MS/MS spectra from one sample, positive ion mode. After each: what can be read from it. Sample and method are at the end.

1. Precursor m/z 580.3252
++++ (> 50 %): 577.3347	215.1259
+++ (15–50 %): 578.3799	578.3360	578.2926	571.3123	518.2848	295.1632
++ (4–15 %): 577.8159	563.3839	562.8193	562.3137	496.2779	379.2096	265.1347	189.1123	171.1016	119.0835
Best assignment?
Small ions: 171.1016 C9H15O3+. Retention 4.6 min.

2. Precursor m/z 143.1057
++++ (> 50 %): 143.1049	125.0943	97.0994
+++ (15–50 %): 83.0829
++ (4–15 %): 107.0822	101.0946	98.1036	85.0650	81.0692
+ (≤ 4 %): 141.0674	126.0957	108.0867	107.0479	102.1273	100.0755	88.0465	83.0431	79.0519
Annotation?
Mass differences fit H2O to 125.0943, CH2O2 to 97.0994. Small ions: 81.0692 C6H9+. Retention 3.2 min.

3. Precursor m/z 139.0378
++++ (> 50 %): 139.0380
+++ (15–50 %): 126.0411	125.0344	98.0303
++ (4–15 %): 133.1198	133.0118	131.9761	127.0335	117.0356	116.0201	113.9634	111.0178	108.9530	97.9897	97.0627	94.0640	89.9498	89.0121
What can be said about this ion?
Small ions: 125.0344 C5H5N2O2+, 111.0178 C4H3N2O2+. Retention 1.6 min.

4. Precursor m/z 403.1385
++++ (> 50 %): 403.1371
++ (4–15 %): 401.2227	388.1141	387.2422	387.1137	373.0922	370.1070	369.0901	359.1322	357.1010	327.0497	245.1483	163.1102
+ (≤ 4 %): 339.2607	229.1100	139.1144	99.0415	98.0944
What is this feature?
Ion C21H23O8+, likely [M+H]+ of C21H22O8; structure open. Retention 4.5 min.

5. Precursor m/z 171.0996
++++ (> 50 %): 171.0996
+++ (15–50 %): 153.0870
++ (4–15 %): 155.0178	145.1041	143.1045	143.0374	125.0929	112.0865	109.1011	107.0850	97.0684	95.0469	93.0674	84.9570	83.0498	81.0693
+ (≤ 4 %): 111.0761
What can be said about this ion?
Mass differences fit CO to 143.1045, CH2O2 to 125.0929. Small ions: 112.0865 C5H10N3+, 109.1011 C8H13+, 107.0850 C8H11+, 81.0693 C6H9+. Retention 1.9 min.

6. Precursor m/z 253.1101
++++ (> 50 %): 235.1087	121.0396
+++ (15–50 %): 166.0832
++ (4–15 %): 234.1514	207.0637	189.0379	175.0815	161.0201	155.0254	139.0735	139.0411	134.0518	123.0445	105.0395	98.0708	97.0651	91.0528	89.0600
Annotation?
Small ions: 98.0708 C4H8N3+, 97.0651 C6H9O+, 89.0600 C4H9O2+. Retention 0.7 min.

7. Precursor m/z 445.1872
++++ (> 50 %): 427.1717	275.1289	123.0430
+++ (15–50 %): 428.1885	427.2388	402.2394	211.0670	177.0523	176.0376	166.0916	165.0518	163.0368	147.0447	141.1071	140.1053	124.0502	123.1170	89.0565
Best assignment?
Small ions: 124.0502 C5H6N3O+, 123.1170 C9H15+. Retention 3.5 min.

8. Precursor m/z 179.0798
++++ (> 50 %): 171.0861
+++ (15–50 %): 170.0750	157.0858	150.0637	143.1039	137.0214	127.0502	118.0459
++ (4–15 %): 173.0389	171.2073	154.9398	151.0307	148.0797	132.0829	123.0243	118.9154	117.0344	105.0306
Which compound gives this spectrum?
Not annotated. Retention 0.9 min.
